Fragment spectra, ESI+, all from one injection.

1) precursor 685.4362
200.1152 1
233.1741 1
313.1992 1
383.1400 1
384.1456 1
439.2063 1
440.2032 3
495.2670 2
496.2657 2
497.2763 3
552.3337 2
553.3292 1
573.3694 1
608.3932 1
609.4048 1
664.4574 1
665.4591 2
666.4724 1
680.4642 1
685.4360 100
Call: Likely Tris(2,4-di-tert-butylphenyl)phosphate, CC(C)(C)c1ccc(OP(=O)(Oc2ccc(C(C)(C)C)cc2C(C)(C)C)Oc2ccc(C(C)(C)C)cc2C(C)(C)C)c(C(C)(C)C)c1 (C42H63O4P, [M+Na]+). tR 704 s.

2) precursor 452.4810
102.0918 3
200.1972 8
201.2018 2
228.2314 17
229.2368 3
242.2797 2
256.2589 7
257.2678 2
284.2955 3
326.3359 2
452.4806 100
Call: Ion formula C30H62NO+; adduct and structure open. A better scan would help confirm this. tR 725 s.

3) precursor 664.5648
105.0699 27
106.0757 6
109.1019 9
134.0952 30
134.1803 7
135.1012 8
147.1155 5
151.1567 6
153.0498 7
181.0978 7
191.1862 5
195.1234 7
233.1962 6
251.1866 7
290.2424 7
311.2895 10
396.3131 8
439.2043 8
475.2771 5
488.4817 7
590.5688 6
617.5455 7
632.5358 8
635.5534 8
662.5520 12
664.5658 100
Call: Mass differences fit CH4O to 632.5358. Fragments with one fitting formula: 147.1155 C11H15+, 134.0952 C9H12N+, 105.0699 C8H9+. No formula scored well. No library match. tR 700 s.

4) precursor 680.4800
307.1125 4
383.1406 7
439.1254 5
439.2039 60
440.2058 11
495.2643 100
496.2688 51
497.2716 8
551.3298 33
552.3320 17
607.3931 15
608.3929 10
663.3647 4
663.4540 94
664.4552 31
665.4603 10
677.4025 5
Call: Likely Tris(2,4-di-tert-butylphenyl)phosphate, CC(C)(C)c1ccc(OP(=O)(Oc2ccc(C(C)(C)C)cc2C(C)(C)C)Oc2ccc(C(C)(C)C)cc2C(C)(C)C)c(C(C)(C)C)c1 (C42H63O4P, [M+NH4]+). Class: Organic phosphoric acids and derivatives. Estimated probability 0.83. tR 705 s.
Peaks:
  383.1406 C22H24O4P+
  439.2039 C26H32O4P+
  495.2643 C30H40O4P+ (loss of C12H27N)
  552.3320 C34H49O4P+•
  663.4540 C42H64O4P+ (loss of NH3)
Chance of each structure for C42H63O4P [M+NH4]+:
  Tris(2,4-di-tert-butylphenyl)phosphate, CC(C)(C)c1ccc(OP(=O)(Oc2ccc(C(C)(C)C)cc2C(C)(C)C)Oc2ccc(C(C)(C)C)cc2C(C)(C)C)c(C(C)(C)C)c1 (0.83)
  none of these (0.17)

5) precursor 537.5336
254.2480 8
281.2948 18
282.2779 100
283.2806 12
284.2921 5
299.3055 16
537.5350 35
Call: [M+H]+ of C34H68N2O2; a weak lead is N-[2-(hexadecanoylamino)ethyl]hexadecanamide, CCCCCCCCCCCCCCCC(=O)NCCNC(=O)CCCCCCCCCCCCCCC or something close to it. Class: Fatty Acyls. Estimated probability 0.68. tR 720 s.
Peaks:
  254.2480 C16H32NO+
  281.2948 C18H37N2+
  282.2779 C18H36NO+
  299.3055 C18H39N2O+
  537.5350 C34H69N2O2+ (precursor)
Chance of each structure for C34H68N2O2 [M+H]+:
  N-[2-(hexadecanoylamino)ethyl]hexadecanamide, CCCCCCCCCCCCCCCC(=O)NCCNC(=O)CCCCCCCCCCCCCCC (0.68)
  none of these (0.32)

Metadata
Organism listed for the study: Alcyonacea
MS platform: maXis 4G
Preparation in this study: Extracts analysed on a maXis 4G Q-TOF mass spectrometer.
Sample: method: maXis 4G, LC-MS/MS
Title: SIO coral
